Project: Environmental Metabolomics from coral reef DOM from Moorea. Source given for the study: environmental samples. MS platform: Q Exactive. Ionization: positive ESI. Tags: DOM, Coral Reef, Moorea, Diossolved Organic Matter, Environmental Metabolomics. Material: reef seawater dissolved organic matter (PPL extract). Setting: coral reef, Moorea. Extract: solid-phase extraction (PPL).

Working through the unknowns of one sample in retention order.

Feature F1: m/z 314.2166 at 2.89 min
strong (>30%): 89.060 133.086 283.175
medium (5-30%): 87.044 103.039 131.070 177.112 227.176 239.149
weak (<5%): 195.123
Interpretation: Likely formula C13H28O7 ([M+NH4]+, ion C13H32NO7+).
Fragment ions: 87.044: C4H7O2+; 89.060: C4H9O2+; 103.039: C4H7O3+; 131.070: C6H11O3+; 133.086: C6H13O3+; 195.123: C8H19O5+; 239.149: C10H23O6+ (C3H9NO lost); 283.175: C12H27O7+ (CH5N lost)
Chance of each structure for C13H28O7 [M+NH4]+: 0.46 hexaethylene glycol monomethyl ether, COCCOCCOCCOCCOCCOCCO; 0.54 none of these

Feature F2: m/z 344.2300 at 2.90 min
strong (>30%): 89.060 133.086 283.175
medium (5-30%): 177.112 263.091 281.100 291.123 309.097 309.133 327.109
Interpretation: Low-mass fragments fit 133.086 C6H13O3+, 89.060 C4H9O2+. Possible markers: 133.086 (polyethylene glycol unit), 89.060 (polyethylene glycol unit). No confident formula. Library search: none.

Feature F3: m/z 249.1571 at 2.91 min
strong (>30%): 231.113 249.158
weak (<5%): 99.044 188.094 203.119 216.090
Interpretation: The ion is C12H22N2NaO2+. This ion alone may not settle the call.

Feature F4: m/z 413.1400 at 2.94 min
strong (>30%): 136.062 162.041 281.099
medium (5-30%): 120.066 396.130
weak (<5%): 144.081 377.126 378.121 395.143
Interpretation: Likely N6-Threonylcarbamoyladenosine, CC(O)C(NC(=O)Nc1ncnc2c1ncn2C1OC(CO)C(O)C1O)C(=O)O (C15H20N6O8, [M+H]+). Class: Purine nucleosides.
Fragment ions: 120.066: C4H10NO3+ (piece *NC(C(=O)O)C(C)O); 136.062: C5H6N5+ protonated adenine; 144.081: C10H10N+; 162.041: C6H4N5O+; 281.099: C10H13N6O4+ (piece *n1cnc2c(NC(=O)NC(C(=O)O)C(C)O)ncnc21)
Chance of each structure for C15H20N6O8 [M+H]+: 0.74 N6-Threonylcarbamoyladenosine, CC(O)C(NC(=O)Nc1ncnc2c1ncn2C1OC(CO)C(O)C1O)C(=O)O; 0.26 none of these

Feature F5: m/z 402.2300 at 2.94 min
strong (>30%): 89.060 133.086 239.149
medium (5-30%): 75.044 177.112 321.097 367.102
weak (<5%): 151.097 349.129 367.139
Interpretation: Low-mass fragments fit 133.086 C6H13O3+, 89.060 C4H9O2+, 75.044 C3H7O2+. Possible markers: 133.086 (polyethylene glycol unit), 89.060 (polyethylene glycol unit). No confident formula. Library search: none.

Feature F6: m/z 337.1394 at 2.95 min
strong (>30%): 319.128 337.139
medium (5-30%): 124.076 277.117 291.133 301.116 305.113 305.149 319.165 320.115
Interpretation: Tentative composition C16H21N2O6+.
Fragment ions: 124.076: C7H10NO+; 305.113: C15H17N2O5+ (CH4O lost); 319.128: C16H19N2O5+ (H2O lost); 337.139: C16H21N2O6+ precursor

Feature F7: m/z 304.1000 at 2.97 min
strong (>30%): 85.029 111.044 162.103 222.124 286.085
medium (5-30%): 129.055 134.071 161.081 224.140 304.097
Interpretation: Low-mass fragments fit 161.081 C7H13O4+, 134.071 C7H8N3+, 129.055 C6H9O3+, 111.044 C6H7O2+, 85.029 C4H5O2+. No confident formula. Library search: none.

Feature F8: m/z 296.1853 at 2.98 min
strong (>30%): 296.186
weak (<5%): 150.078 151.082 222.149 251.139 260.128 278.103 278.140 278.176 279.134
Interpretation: Tentative composition C16H26NO4+. A better scan would help confirm this.

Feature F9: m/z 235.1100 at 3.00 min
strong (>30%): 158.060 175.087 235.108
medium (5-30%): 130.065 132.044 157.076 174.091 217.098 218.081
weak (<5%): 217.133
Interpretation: Likely formula C12H14N2O3 ([M+H]+, ion C12H15N2O3+).
Fragment ions: 130.065: C9H8N+; 132.044: C8H6NO+; 157.076: C10H9N2+ (C2H6O3 lost); 158.060: C10H8NO+ (C2H7NO2 lost); 174.091: C11H12NO+ (CH3NO2 lost); 175.087: C10H11N2O+ (C2H4O2 lost); 217.098: C12H13N2O2+ (H2O lost); 218.081: C12H12NO3+ (NH3 lost); 235.108: C12H15N2O3+ precursor

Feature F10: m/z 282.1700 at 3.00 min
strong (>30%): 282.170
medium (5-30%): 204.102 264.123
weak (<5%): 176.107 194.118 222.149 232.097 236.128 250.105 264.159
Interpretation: Likely formula C15H23NO4 ([M+H]+, ion C15H24NO4+).

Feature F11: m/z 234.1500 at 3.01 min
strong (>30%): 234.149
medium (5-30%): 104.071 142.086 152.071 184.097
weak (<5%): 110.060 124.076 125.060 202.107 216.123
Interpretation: Tentative composition C14H20NO2+.
Fragment ions: 104.071: C4H10NO2+; 110.060: C6H8NO+; 124.076: C7H10NO+; 125.060: C7H9O2+; 142.086: C7H12NO2+ (C7H8 lost); 152.071: C8H10NO2+ (C6H10 lost); 234.149: C14H20NO2+ precursor

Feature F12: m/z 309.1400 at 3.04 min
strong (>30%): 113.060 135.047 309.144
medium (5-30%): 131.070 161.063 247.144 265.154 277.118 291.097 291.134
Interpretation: No confident formula. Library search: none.

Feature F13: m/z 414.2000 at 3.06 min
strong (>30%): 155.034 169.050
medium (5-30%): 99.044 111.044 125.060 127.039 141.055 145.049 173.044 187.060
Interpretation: Low-mass fragments fit 141.055 C7H9O3+, 127.039 C6H7O3+, 125.060 C7H9O2+, 111.044 C6H7O2+, 99.044 C5H7O2+. Tentative formulas, best first: C20H29N3NaO5+ (84% of fragment height). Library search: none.

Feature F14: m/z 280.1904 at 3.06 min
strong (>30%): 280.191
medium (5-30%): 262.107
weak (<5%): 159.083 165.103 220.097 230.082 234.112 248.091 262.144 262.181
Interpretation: Reads as calcium adduct ion (CaC10H30N3O3+).

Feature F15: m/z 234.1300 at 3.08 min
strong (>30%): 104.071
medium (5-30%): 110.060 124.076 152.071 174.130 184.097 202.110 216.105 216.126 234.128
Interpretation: No confident formula. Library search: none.

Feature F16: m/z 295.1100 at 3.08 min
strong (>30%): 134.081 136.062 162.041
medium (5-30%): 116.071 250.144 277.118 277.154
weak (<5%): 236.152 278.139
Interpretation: Low-mass fragments fit 162.041 C6H4N5O+, 136.062 C5H6N5+, 134.081 C5H12NO3+, 116.071 C5H10NO2+. Possible markers: 136.062 (protonated adenine). No confident formula. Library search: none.

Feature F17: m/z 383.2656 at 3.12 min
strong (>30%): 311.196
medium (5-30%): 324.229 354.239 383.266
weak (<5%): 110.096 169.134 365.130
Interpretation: Tentative formulas, best first: C19H35N4O4+ (60% of fragment height). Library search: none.

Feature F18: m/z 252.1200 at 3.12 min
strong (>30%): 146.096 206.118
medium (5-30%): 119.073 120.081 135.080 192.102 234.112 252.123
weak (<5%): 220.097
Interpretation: No confident formula. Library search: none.

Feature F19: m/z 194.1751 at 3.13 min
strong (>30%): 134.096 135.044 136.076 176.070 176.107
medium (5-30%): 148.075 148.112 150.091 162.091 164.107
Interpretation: No confident formula. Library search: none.

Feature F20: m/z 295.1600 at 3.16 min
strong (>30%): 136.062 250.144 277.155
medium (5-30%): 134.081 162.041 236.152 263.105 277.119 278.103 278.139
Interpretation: Low-mass fragments fit 134.081 C5H12NO3+. No confident formula. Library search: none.

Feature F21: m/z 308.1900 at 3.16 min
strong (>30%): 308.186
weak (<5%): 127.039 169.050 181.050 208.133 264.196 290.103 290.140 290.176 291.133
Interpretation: No confident formula. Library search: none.

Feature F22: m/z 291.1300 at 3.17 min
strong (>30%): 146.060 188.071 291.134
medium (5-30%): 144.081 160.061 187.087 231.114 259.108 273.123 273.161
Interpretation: Low-mass fragments fit 160.061 C6H10NO4+. No confident formula. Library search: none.

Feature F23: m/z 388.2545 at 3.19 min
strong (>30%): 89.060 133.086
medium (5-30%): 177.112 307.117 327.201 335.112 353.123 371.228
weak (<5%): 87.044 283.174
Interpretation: Tentatively Octaethylene glycol, OCCOCCOCCOCCOCCOCCOCCOCCO (C16H34O9, [M+NH4]+).
Fragment ions: 87.044: C4H7O2+; 89.060: C4H9O2+; 133.086: C6H13O3+; 177.112: C8H17O4+; 283.174: C12H27O7+; 327.201: C14H31O8+ (C2H7NO lost); 371.228: C16H35O9+ (NH3 lost)
Chance of each structure for C16H34O9 [M+NH4]+: 0.60 Octaethylene glycol, OCCOCCOCCOCCOCCOCCOCCOCCO; 0.40 none of these

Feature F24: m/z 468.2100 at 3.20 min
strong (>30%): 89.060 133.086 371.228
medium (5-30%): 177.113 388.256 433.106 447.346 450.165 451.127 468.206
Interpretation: Tentatively O=S(=O)(O)OCCOCCOCCOCCOCCOCCOCCOCCO (C16H34O12S, [M+NH4]+).
Fragment ions: 89.060: C4H9O2+; 133.086: C6H13O3+; 177.113: C8H17O4+; 371.228: C16H35O9+ (H3NO3S lost); 468.206: C16H38NO12S+ precursor
Chance of each structure for C16H34O12S [M+NH4]+: 0.63 O=S(=O)(O)OCCOCCOCCOCCOCCOCCOCCOCCO; 0.37 none of these

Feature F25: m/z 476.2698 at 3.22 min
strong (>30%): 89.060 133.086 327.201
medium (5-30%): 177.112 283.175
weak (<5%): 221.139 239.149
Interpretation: Likely formula C19H38O12 ([M+NH4]+, ion C19H42NO12+).
Fragment ions: 89.060: C4H9O2+; 133.086: C6H13O3+; 177.112: C8H17O4+; 221.139: C10H21O5+; 239.149: C10H23O6+; 283.175: C12H27O7+; 327.201: C14H31O8+
Chance of each structure for C19H38O12 [M+NH4]+: 0.14 OCCOCCOCCOCCOCCOCCOCCOC1OCC(O)C(O)C1O (in silico); 0.03 OCCOCCOCCOCCOCCOCCOCCOC1OC(CO)C(O)C1O (in silico); 0.83 none of these

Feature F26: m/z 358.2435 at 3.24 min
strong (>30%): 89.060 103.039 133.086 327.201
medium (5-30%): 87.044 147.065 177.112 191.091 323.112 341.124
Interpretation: Likely formula C15H32O8 ([M+NH4]+, ion C15H36NO8+).
Fragment ions: 87.044: C4H7O2+; 89.060: C4H9O2+; 103.039: C4H7O3+; 133.086: C6H13O3+; 147.065: C6H11O4+; 177.112: C8H17O4+; 191.091: C8H15O5+; 327.201: C14H31O8+ (CH5N lost)
Chance of each structure for C15H32O8 [M+NH4]+: 0.30 COCCOCCOCCOCCOCCOCCOCCO; 0.06 OCCCOCCOCCOCCOCCOCCOCCO; 0.04 CC(O)COCCOCCOCCOCCOCCOCCO; 0.60 none of these

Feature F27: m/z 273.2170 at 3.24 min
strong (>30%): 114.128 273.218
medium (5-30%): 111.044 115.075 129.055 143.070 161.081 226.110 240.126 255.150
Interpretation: Likely formula C14H28N2O3 ([M+H]+, ion C14H29N2O3+).
Fragment ions: 111.044: C6H7O2+; 114.128: C7H16N+; 115.075: C6H11O2+; 129.055: C6H9O3+; 143.070: C7H11O3+; 273.218: C14H29N2O3+ precursor

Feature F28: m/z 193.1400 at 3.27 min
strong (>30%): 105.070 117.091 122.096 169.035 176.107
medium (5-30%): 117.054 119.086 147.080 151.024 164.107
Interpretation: No confident formula. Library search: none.

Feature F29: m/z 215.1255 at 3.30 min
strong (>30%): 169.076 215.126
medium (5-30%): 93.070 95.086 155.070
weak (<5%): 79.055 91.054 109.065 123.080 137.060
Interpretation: The ion is C9H20NaO4+. This ion alone may not settle the call.

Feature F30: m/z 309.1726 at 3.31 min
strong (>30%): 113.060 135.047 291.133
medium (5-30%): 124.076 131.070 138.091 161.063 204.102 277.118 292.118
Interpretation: Low-mass fragments fit 138.091 C8H12NO+, 131.070 C6H11O3+, 124.076 C7H10NO+. No confident formula. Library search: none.

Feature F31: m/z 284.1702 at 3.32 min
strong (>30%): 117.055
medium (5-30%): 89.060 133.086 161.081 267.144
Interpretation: Tentatively COC(=O)COCCOCCOCCOCCO (C11H22O7, [M+NH4]+).
Fragment ions: 89.060: C4H9O2+; 117.055: C5H9O3+; 133.086: C6H13O3+; 267.144: C11H23O7+ (NH3 lost)
Chance of each structure for C11H22O7 [M+NH4]+: 0.69 COC(=O)COCCOCCOCCOCCO; 0.31 none of these

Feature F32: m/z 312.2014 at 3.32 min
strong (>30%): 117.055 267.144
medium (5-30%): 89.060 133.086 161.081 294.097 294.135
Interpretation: Likely formula C13H26O7 ([M+NH4]+, ion C13H30NO7+).
Fragment ions: 89.060: C4H9O2+; 117.055: C5H9O3+; 133.086: C6H13O3+; 161.081: C7H13O4+; 267.144: C11H23O7+ (C2H7N lost)

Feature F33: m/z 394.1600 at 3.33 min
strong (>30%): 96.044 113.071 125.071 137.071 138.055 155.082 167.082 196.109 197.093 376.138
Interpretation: Tentative composition C18H24N3O7+.
Fragment ions: 96.044: C5H6NO+; 113.071: C5H9N2O+; 125.071: C6H9N2O+; 137.071: C7H9N2O+; 138.055: C7H8NO2+; 155.082: C7H11N2O2+; 167.082: C8H11N2O2+; 196.109: C9H14N3O2+; 197.093: C9H13N2O3+

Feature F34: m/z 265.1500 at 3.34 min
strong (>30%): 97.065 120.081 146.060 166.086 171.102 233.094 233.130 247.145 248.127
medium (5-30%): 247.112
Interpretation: Low-mass fragments fit 120.081 C8H10N+. Possible markers: 120.081 (phenylalanine immonium). No confident formula. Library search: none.
